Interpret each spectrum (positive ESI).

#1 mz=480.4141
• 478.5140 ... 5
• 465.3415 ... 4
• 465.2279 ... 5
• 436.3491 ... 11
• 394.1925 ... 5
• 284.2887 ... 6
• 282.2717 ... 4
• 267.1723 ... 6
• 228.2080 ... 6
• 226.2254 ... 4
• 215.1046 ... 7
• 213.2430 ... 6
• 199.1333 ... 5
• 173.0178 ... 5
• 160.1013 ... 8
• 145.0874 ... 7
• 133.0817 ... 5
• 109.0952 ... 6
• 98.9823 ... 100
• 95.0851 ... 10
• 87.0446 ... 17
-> Best ion formula, uncertain: C26H59NO4P+. A better scan would help confirm this. Some main peaks are unassigned, so the spectrum may be mixed. RT 9.0 min.

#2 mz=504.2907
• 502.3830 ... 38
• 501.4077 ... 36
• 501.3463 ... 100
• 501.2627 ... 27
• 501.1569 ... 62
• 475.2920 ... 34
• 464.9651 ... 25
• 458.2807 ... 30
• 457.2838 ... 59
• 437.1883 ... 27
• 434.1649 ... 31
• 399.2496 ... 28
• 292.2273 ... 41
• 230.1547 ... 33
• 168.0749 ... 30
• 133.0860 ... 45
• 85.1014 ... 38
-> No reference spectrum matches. No formula scored well. By mass alone: 133.0860 C6H13O3+, 85.1014 C6H13+. RT 9.8 min.

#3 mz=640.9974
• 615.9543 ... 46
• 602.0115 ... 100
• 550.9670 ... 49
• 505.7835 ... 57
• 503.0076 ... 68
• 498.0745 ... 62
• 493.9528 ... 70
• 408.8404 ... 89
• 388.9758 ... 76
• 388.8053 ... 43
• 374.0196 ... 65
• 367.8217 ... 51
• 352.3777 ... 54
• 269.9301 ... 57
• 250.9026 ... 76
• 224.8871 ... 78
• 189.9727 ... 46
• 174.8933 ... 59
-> Reads as inorganic or metal-containing ion. RT 0.7 min.

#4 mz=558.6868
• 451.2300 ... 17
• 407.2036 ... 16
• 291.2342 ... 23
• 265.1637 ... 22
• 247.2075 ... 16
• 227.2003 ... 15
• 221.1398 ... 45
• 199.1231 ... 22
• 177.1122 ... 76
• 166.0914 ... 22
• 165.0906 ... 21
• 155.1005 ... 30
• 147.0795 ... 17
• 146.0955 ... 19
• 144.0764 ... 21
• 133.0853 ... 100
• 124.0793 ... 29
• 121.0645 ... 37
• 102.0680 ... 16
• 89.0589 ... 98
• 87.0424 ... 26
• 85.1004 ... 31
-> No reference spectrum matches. No formula scored well. By mass alone: 146.0955 C10H12N+, 89.0589 C4H9O2+, 85.1004 C6H13+. RT 6.2 min.

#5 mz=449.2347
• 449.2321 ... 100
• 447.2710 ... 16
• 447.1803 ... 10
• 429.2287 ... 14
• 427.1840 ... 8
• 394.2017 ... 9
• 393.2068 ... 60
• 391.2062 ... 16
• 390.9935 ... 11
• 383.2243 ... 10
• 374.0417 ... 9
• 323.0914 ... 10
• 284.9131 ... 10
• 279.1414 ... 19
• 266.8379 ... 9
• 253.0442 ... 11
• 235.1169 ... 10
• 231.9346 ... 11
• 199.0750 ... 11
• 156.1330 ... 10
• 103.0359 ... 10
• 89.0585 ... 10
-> Best ion formula, uncertain: C26H30FN4O2+. RT 2.7 min.

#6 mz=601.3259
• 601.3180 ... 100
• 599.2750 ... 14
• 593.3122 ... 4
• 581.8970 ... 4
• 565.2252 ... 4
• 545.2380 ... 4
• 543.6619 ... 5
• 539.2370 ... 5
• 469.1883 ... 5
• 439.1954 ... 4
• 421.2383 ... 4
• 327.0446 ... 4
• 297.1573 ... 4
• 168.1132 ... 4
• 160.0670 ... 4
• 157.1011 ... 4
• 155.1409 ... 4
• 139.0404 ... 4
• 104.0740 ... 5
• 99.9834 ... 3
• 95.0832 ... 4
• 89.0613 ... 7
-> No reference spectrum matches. No formula scored well. By mass alone: 157.1011 C12H13+. RT 4.7 min.

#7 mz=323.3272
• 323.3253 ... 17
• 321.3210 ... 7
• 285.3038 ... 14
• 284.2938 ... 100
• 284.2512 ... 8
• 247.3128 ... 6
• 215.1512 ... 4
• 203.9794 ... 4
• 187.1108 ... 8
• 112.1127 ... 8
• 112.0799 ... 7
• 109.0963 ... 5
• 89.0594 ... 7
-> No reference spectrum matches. No formula scored well. By mass alone: 112.1127 C7H14N+, 89.0594 C4H9O2+. RT 8.4 min.

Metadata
Source: Homo sapiens
Acquired on: maXis impact HD
Method: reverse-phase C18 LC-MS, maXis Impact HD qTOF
Extract: 90% ethanol-water
Material: stool (fecal swab)
Project: American Gut Phase 1 - Metabolomics
